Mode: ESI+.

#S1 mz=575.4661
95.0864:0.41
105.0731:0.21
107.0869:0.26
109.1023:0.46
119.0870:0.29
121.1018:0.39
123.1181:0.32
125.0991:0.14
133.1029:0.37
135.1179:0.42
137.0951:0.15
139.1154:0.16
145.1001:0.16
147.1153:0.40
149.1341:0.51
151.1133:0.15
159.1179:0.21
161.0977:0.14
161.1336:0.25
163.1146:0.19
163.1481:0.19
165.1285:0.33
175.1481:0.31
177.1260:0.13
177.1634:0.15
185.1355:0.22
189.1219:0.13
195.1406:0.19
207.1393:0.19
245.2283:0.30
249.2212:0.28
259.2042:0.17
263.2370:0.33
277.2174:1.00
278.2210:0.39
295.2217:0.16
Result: Tentative composition C36H63O5+. This scan alone may not settle the call. (p = 0.76). Observed at 499 s.
Assigned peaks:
  m/z 95.0864 C7H11+
  m/z 107.0869 C8H11+
  m/z 109.1023 C8H13+
  m/z 121.1018 C9H13+
  m/z 123.1181 C9H15+
  m/z 135.1179 C10H15+
  m/z 159.1179 C12H15+
  m/z 161.1336 C12H17+
  m/z 163.1481 C12H19+
  m/z 165.1285 C11H17O+
  m/z 175.1481 C13H19+
  m/z 177.1634 C13H21+
  m/z 207.1393 C13H19O2+
  m/z 245.2283 C18H29+
  m/z 249.2212 C17H29O+
  m/z 263.2370 C18H31O+
  m/z 277.2174 C18H29O2+

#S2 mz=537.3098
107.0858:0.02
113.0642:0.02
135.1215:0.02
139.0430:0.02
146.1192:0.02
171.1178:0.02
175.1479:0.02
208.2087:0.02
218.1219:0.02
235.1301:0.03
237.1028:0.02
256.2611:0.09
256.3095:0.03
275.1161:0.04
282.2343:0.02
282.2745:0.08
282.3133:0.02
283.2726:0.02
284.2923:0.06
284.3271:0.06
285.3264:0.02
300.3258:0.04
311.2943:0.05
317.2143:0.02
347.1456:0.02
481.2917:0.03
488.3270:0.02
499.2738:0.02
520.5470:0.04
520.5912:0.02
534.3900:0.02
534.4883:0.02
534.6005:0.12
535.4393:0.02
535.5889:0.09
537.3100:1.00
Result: Tentative composition C31H47NaO4P+. Another ion of the same compound would help confirm this. Observed at 497 s.

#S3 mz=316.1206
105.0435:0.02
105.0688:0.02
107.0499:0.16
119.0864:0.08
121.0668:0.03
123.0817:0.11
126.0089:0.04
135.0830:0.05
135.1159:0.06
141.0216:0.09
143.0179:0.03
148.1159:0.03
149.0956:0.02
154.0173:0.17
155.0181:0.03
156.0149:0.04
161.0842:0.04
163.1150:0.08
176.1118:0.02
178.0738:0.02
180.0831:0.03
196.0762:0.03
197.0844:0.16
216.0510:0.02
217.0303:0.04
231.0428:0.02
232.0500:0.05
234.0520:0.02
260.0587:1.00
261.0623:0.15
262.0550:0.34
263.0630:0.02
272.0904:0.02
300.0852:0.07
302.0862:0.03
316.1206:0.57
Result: [M+H]+ of C17H18ClN3O, probably Bumetrizole, Cc1cc(-n2nc3ccc(Cl)cc3n2)c(O)c(C(C)(C)C)c1. Class: Azoles. (p = 0.88). Observed at 494 s.
Possible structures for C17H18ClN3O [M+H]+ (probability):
  Bumetrizole, Cc1cc(-n2nc3ccc(Cl)cc3n2)c(O)c(C(C)(C)C)c1 0.88
  something else 0.12
Assigned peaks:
  m/z 107.0499 C7H7O+
  m/z 119.0864 C9H11+
  m/z 123.0817 C8H11O+
  m/z 141.0216 C6H6ClN2+
  m/z 154.0173 C6H5ClN3+
  m/z 197.0844 C10H14ClN2+
  m/z 260.0587 C13H11ClN3O+
  m/z 316.1206 C17H19ClN3O+ (precursor)

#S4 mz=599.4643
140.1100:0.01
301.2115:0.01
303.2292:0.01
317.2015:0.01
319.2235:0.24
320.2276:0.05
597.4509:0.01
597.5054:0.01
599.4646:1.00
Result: C36H64NaO5+; most likely C36H64O5 as [M+Na]+. No structure assigned. (p = 0.76). Observed at 529 s.
Assigned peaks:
  m/z 319.2235 C18H32NaO3+
  m/z 599.4646 C36H64NaO5+ (precursor)

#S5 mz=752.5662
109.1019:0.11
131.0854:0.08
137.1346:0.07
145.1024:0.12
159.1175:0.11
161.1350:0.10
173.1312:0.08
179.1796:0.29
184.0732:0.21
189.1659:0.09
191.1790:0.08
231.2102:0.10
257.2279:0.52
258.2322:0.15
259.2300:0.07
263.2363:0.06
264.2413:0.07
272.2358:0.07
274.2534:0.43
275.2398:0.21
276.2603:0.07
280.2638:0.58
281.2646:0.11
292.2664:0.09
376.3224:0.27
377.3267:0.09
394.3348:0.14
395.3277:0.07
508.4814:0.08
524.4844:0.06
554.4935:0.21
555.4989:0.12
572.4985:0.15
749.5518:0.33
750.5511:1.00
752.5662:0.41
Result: Composition C43H78NO9+; not identified further. (p = 0.93). Observed at 530 s.
Assigned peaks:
  m/z 109.1019 C8H13+
  m/z 131.0854 C10H11+
  m/z 145.1024 C11H13+
  m/z 159.1175 C12H15+
  m/z 179.1796 C13H23+
  m/z 184.0732 C9H12O4+•
  m/z 191.1790 C14H23+
  m/z 231.2102 C17H27+
  m/z 257.2279 C19H29+
  m/z 263.2363 C18H31O+
  m/z 274.2534 C19H32N+
  m/z 280.2638 C18H34NO+
  m/z 376.3224 C24H42NO2+
  m/z 394.3348 C24H44NO3+
  m/z 524.4844 C36H62NO+
  m/z 554.4935 C37H64NO2+
  m/z 555.4989 C34H67O5+
  m/z 572.4985 C41H64O+•
  m/z 752.5662 C43H78NO9+ (precursor)

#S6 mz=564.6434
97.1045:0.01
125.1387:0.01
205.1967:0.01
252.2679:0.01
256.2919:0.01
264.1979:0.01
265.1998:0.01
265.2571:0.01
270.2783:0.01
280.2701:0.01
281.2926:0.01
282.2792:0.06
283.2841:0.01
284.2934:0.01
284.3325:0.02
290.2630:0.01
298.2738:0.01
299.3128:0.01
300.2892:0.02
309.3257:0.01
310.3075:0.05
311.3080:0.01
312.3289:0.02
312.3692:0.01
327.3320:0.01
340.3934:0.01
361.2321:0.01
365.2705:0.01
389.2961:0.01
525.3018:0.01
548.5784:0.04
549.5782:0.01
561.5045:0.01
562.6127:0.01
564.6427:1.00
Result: Tentative composition C39H82N+. Observed at 523 s.

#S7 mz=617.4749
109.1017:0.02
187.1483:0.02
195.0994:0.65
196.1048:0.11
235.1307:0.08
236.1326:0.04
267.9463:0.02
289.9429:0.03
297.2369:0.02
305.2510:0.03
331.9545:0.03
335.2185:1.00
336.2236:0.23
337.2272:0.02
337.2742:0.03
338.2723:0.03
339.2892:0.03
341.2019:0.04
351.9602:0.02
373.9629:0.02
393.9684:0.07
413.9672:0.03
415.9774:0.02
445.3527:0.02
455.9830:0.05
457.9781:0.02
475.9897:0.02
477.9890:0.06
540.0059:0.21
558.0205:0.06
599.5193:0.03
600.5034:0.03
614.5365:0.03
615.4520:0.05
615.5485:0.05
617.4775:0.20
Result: C36H66NaO6+; most likely C36H66O6 as [M+Na]+. No structure assigned. (p = 0.88). Observed at 529 s.
Assigned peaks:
  m/z 195.0994 C9H16NaO3+
  m/z 235.1307 C12H20NaO3+
  m/z 335.2185 C18H32NaO4+
  m/z 617.4775 C36H66NaO6+ (precursor)

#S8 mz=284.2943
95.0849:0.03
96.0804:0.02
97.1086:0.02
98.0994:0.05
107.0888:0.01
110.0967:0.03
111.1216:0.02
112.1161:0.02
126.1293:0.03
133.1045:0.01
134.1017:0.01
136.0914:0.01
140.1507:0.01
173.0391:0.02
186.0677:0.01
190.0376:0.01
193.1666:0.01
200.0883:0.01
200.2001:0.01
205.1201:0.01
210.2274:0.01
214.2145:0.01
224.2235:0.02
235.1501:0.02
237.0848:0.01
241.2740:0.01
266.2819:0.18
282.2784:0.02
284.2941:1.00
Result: C18H38NO+; most likely C18H37NO as [M+H]+. No structure assigned. Observed at 508 s.

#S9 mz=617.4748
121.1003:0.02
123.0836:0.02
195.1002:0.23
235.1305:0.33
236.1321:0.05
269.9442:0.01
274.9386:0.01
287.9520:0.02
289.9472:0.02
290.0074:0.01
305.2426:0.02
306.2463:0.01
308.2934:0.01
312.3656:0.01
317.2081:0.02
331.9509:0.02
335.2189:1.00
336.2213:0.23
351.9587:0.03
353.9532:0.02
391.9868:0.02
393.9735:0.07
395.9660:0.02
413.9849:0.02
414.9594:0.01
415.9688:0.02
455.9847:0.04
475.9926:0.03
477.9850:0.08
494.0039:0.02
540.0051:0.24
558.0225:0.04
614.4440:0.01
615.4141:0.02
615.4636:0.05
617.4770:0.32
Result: C36H66NaO6+; most likely C36H66O6 as [M+Na]+. No structure assigned. (p = 0.87). Observed at 528 s.
Assigned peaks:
  m/z 195.1002 C9H16NaO3+
  m/z 235.1305 C12H20NaO3+
  m/z 335.2189 C18H32NaO4+
  m/z 617.4770 C36H66NaO6+ (precursor)

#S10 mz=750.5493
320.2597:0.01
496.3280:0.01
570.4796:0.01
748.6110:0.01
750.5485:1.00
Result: Probably HexCer 35:2;O3, C41H77NO9, as [M+Na]+. This scan alone may not settle the call. (p = 0.73). Observed at 526 s.
Assigned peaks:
  m/z 320.2597 C20H34NO2+
  m/z 750.5485 C41H77NNaO9+ (precursor)

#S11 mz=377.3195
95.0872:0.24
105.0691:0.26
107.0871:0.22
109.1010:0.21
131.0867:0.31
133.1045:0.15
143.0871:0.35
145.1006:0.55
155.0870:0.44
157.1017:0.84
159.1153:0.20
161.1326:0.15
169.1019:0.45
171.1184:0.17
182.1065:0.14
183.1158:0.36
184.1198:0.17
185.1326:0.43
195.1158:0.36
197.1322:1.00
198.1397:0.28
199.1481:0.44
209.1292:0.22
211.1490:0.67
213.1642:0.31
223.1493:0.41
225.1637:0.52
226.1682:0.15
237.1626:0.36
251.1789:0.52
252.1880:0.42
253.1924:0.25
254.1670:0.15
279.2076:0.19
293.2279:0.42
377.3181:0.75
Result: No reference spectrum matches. Tentative formulas, best first: C28H41+ (82% of fragment height). Under C28H41+: peaks explained: 293.2279 C22H29+, 251.1789 C19H23+, 225.1637 C17H21+, 223.1493 C17H19+, 213.1642 C16H21+, 211.1490 C16H19+, 199.1481 C15H19+, 197.1322 C15H17+, 185.1326 C14H17+, 171.1184 C13H15+, 169.1019 C13H13+, 161.1326 C12H17+, 157.1017 C12H13+, 155.0870 C12H11+, 145.1006 C11H13+, 131.0867 C10H11+, 109.1010 C8H13+, 105.0691 C8H9+. Observed at 522 s.

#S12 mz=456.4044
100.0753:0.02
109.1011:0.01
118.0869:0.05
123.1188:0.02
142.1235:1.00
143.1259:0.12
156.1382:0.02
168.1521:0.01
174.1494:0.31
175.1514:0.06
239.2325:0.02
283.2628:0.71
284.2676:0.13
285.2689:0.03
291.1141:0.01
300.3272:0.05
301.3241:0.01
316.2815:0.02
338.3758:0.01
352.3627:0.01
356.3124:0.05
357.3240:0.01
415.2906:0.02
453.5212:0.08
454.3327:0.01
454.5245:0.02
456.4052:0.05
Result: Tentative composition C27H54NO4+. (p = 0.62). Observed at 522 s.
Assigned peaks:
  m/z 118.0869 C5H12NO2+
  m/z 142.1235 C8H16NO+
  m/z 174.1494 C9H20NO2+
  m/z 283.2628 C18H35O2+
  m/z 300.3272 C19H42NO+
  m/z 456.4052 C27H54NO4+ (precursor)

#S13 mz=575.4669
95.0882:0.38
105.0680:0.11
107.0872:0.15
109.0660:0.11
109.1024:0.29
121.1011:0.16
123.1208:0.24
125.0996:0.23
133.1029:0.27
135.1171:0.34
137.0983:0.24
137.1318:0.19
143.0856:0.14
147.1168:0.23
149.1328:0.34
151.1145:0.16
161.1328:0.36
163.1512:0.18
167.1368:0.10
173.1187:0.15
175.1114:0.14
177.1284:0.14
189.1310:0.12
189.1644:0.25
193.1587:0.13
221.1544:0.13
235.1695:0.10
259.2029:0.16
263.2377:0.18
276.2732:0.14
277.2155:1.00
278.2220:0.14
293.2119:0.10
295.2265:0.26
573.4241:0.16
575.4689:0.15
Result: Tentative composition C36H63O5+. This scan alone may not settle the call. (p = 0.71). Observed at 501 s.
Assigned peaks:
  m/z 109.0660 C7H9O+
  m/z 109.1024 C8H13+
  m/z 121.1011 C9H13+
  m/z 135.1171 C10H15+
  m/z 137.1318 C10H17+
  m/z 143.0856 C11H11+
  m/z 147.1168 C11H15+
  m/z 149.1328 C11H17+
  m/z 161.1328 C12H17+
  m/z 173.1187 C9H17O3+
  m/z 175.1114 C12H15O+
  m/z 177.1284 C12H17O+
  m/z 189.1644 C14H21+
  m/z 193.1587 C13H21O+
  m/z 221.1544 C14H21O2+
  m/z 235.1695 C15H23O2+
  m/z 263.2377 C18H31O+
  m/z 277.2155 C18H29O2+
  m/z 293.2119 C18H29O3+
  m/z 295.2265 C18H31O3+
  m/z 575.4689 C36H63O5+ (precursor)

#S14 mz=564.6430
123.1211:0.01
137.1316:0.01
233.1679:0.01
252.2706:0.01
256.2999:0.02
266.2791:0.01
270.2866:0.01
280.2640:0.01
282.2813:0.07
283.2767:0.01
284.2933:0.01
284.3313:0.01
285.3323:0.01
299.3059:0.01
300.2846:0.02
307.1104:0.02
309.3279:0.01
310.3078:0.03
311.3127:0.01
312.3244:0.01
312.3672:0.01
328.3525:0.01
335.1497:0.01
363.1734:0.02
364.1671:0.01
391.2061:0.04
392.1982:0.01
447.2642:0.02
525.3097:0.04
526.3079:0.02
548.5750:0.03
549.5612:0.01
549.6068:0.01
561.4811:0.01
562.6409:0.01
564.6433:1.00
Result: Tentative composition C39H82N+. Observed at 521 s.

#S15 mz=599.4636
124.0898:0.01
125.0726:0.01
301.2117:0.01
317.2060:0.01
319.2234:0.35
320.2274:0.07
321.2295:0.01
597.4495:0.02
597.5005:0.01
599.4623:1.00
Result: C36H64NaO5+; most likely C36H64O5 as [M+Na]+. No structure assigned. (p = 0.77). Observed at 530 s.
Assigned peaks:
  m/z 319.2234 C18H32NaO3+
  m/z 599.4623 C36H64NaO5+ (precursor)

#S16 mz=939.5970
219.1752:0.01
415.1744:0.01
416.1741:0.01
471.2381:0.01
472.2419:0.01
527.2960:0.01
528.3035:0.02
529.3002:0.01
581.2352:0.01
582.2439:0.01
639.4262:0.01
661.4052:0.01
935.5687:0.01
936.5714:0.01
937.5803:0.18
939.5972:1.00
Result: Tentative composition C56H84NaO10+. Another ion of the same compound would help confirm this. Observed at 522 s.

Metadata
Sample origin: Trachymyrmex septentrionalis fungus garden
Acquired on: maXis
Study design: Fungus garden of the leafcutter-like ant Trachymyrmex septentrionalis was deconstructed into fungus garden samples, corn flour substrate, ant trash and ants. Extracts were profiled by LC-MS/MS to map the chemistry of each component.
Material: ant trash material
Method: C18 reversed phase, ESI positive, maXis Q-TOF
Extract: dichloromethane:methanol 2:1
Project: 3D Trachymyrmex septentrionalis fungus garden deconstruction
